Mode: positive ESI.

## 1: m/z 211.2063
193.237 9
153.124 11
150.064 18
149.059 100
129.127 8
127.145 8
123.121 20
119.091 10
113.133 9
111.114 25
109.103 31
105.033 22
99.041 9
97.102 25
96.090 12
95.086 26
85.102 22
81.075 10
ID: Composition C14H27O+; not identified further. A better scan would help confirm this. Much of the strong signal is not assigned to this ion. Retention 423 s.

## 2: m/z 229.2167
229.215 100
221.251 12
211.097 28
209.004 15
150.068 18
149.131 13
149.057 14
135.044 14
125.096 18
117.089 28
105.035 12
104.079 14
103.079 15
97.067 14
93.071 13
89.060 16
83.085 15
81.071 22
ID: Tentative composition C14H29O2+. Much of the strong signal is not assigned to this ion. Retention 426 s.

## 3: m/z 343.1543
341.252 5
341.212 6
328.218 5
326.280 5
323.300 6
263.177 5
251.236 6
172.102 6
165.085 5
164.078 17
163.076 100 C10H11O2+ (C10H12O3 lost)
148.808 6
139.112 5 C9H15O+
139.000 7
135.118 6
133.088 6
121.067 5
105.033 58 C7H5O+
ID: Tentatively Di(propylene glycol) dibenzoate, CC(COCC(C)OC(=O)c1ccccc1)OC(=O)c1ccccc1 or a related isomer (C20H22O5, [M+H]+). Retention 426 s.
Chance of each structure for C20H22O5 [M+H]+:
- Di(propylene glycol) dibenzoate, CC(COCC(C)OC(=O)c1ccccc1)OC(=O)c1ccccc1 (0.43)
- 2-(2-benzoyloxypropoxy)propyl benzoate, CC(COC(=O)c1ccccc1)OCC(C)OC(=O)c1ccccc1 (0.20)
- 3-(3-benzoyloxypropoxy)propyl benzoate, O=C(OCCCOCCCOC(=O)c1ccccc1)c1ccccc1 (0.08)
- other (0.29)

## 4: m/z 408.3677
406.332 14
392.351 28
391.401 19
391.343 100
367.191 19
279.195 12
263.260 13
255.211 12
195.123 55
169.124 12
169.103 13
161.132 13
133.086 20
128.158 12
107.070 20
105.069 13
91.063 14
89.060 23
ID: Tentative composition C22H50NO5+. A better scan would help confirm this. Retention 430 s.

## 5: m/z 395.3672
395.368 100 precursor
377.326 14
255.211 6 C19H27+ (C10H20 lost)
213.164 6 C16H21+ (C13H26 lost)
195.123 12
187.147 7 C14H19+
160.119 7
159.118 14 C12H15+
147.116 8 C11H15+
145.101 17 C11H13+
133.100 14 C10H13+
131.085 6 C10H11+
123.118 7 C9H15+
119.086 6 C9H11+
109.102 7 C8H13+
107.085 8 C8H11+
89.058 6
85.101 7 C6H13+
ID: Tentative composition C29H47+. Class: Steroids and steroid derivatives. A better scan would help confirm this. Retention 434 s.
Chance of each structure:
- Ikshusterol, CCC(CCC(C)C1CCC2C3C(O)C=C4CC(O)CCC4(C)C3CCC12C)C(C)C as [M+H-2H2O]+ (0.15)
- Stigmast-4-ene-3,6-diol, CCC(CCC(C)C1CCC2C3CC(O)C4=CC(O)CCC4(C)C3CCC12C)C(C)C as [M+H-2H2O]+ (0.04)
- CCC(CCC(C)C1CCC2C3C=CC4=CC=CCC4(C)C3CCC12C)C(C)C as [M+H]+ (0.03)
- other (0.78)

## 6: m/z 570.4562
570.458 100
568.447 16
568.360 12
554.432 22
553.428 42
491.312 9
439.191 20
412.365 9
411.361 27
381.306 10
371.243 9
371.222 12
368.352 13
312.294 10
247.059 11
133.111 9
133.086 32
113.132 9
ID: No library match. No confident formula. Precursor loses NH3 to 553.428. Low-mass fragments fit 113.132 C8H17+. Retention 436 s.

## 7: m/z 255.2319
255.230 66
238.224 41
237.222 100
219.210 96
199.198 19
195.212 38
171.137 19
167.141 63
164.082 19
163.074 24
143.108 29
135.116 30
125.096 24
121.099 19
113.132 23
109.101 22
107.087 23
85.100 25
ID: Composition C16H31O2+; not identified further. Retention 437 s.

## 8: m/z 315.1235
313.324 3
313.272 7
300.302 5
281.255 3
279.228 3
272.858 4
219.250 3
199.207 3
195.804 4
165.087 4
159.082 3
151.073 3
150.061 13
149.060 100 C9H9O2+ (C9H10O3 lost)
127.114 3
111.114 3
106.038 3
105.034 18 C7H5O+
ID: Likely formula C18H18O5 ([M+H]+, ion C18H19O5+). A better scan would help confirm this. Retention 438 s.
Chance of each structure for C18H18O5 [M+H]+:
- Diethylene glycol dibenzoate, O=C(OCCOCCOC(=O)c1ccccc1)c1ccccc1 (0.34)
- other (0.66)

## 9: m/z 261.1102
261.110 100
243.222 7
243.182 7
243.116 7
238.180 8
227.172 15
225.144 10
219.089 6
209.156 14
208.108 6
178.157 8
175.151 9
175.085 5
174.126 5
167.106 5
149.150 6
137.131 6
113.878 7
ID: Tentative composition C13H18NaO4+. This ion alone may not settle the call. Retention 439 s.

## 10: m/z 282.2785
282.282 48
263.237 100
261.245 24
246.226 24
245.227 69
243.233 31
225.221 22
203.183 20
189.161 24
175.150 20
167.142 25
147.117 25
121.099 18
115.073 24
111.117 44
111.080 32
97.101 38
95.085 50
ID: Tentative composition C18H36NO+. A better scan would help confirm this. Much of the strong signal is not assigned to this ion. Retention 443 s.

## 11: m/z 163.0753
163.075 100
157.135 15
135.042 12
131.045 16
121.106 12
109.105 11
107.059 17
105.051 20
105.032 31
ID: Tentative composition C10H11O2+. Retention 443 s.

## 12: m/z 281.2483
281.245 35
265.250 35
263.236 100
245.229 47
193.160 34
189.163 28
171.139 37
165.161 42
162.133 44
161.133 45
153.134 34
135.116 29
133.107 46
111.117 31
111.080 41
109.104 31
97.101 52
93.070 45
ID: Composition C18H33O2+; not identified further. Much of the strong signal is not assigned to this ion. Retention 445 s.

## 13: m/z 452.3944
452.395 13 precursor
437.369 5
436.372 29
435.369 100 C24H51O6+ (NH3 lost)
392.349 3
329.306 2
285.280 2
241.252 2
240.151 3
239.149 15 C10H23O6+
198.232 2
177.112 8
151.093 3
139.152 2
133.086 14
127.148 2
90.062 2
89.060 11
ID: Tentatively CCCCCCCCCCCCCCOCCOCCOCCOCCOCCO or a related isomer (C24H50O6, [M+NH4]+). Class: Organooxygen compounds. Retention 447 s.
Chance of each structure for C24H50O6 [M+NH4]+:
- CCCCCCCCCCCCCCOCCOCCOCCOCCOCCO (0.64)
- other (0.36)

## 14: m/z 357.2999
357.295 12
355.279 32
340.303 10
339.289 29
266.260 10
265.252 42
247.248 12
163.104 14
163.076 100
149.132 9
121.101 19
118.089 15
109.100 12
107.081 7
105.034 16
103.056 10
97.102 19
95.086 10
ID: Composition C21H41O4+; not identified further. Retention 447 s.

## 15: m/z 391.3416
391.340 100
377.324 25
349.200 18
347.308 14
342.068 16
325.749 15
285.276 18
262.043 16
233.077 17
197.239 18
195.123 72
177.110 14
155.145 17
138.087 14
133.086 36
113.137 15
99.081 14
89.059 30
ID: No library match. No confident formula. Low-mass fragments fit 99.081 C6H11O+. Retention 448 s.

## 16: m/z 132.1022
132.103 100 precursor
123.925 15
120.021 10
118.961 11
111.020 23
87.100 16
86.096 87 C5H12N+ (CH2O2 lost)
ID: Likely formula C6H13NO2 ([M+H]+, ion C6H14NO2+). Class: Carboxylic acids and derivatives. A better scan would help confirm this. Retention 456 s.
Chance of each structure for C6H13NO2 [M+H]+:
- Leucine, CC(C)CC(N)C(=O)O (0.45)
- Isoleucine, CCC(C)C(N)C(=O)O (0.09)
- other (0.46)

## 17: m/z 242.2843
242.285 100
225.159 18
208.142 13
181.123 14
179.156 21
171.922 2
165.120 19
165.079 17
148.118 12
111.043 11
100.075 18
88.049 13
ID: Tentative composition C16H36N+. Much of the strong signal is not assigned to this ion. Retention 456 s.

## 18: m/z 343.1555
341.268 5
327.291 6
325.271 6
309.277 5
255.269 6
253.255 7
221.071 5
209.119 5
189.134 5
169.116 5
165.082 5
164.079 14
163.076 100 C10H11O2+ (C10H12O3 lost)
125.134 6
112.118 6
106.032 5
105.034 57 C7H5O+
95.088 5
ID: [M+H]+ of C20H22O5; probably Di(propylene glycol) dibenzoate, CC(COCC(C)OC(=O)c1ccccc1)OC(=O)c1ccccc1 or a near isomer. Retention 458 s.
Chance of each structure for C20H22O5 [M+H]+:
- Di(propylene glycol) dibenzoate, CC(COCC(C)OC(=O)c1ccccc1)OC(=O)c1ccccc1 (0.43)
- 2-(2-benzoyloxypropoxy)propyl benzoate, CC(COC(=O)c1ccccc1)OCC(C)OC(=O)c1ccccc1 (0.22)
- 3-(3-benzoyloxypropoxy)propyl benzoate, O=C(OCCCOCCCOC(=O)c1ccccc1)c1ccccc1 (0.09)
- other (0.26)

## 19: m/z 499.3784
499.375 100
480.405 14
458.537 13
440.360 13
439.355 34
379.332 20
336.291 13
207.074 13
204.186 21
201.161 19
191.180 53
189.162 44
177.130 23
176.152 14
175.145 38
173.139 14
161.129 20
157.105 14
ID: Tentative composition C32H51O4+. Much of the strong signal is not assigned to this ion. Retention 458 s.

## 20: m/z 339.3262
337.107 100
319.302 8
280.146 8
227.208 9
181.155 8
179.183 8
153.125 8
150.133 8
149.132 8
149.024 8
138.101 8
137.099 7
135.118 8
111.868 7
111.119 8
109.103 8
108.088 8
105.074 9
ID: Tentative composition C22H43O2+. Much of the strong signal is not assigned to this ion. Retention 459 s.

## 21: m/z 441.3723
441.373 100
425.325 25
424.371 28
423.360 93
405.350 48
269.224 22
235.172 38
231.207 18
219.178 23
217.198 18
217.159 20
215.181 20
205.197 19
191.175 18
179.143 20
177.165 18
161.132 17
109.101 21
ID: Composition C30H49O2+; not identified further. Retention 460 s.

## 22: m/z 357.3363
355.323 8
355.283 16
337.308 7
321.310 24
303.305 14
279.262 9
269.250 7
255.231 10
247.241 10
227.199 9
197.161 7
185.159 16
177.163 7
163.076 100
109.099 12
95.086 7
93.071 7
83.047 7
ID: Tentative composition C22H45O3+. Retention 465 s.

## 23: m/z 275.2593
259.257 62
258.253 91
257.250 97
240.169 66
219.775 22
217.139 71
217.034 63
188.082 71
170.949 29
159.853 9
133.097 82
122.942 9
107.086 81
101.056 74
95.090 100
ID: Tentative composition C16H35O3+. A better scan would help confirm this. Much of the strong signal is not assigned to this ion. Retention 465 s.

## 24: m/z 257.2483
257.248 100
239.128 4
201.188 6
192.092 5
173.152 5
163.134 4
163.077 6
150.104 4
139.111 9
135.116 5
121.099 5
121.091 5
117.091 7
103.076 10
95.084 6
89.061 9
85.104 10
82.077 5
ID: Tentative composition C16H33O2+. Retention 466 s.

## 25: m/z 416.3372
416.334 10 precursor
400.314 22
399.314 58
383.312 13
382.301 23
381.300 29 C23H41O4+ (H2O + NH3 lost)
373.067 10
301.213 15
240.241 10
239.242 19
166.090 11
143.070 100 C7H11O3+
125.059 50 C7H9O2+
109.102 11 C8H13+
97.103 11
97.065 24 C6H9O+
95.084 11
88.988 10
ID: Tentative composition C23H46NO5+. This ion alone may not settle the call. Retention 469 s.

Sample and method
Sample origin: Homo sapiens
MS platform: maXis
Preparation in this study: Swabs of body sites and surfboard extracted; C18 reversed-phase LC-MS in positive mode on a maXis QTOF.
This injection: material: skin swab: Foot; method: C18 reversed phase, positive mode, maXis
Project: Surferbiome Ireland
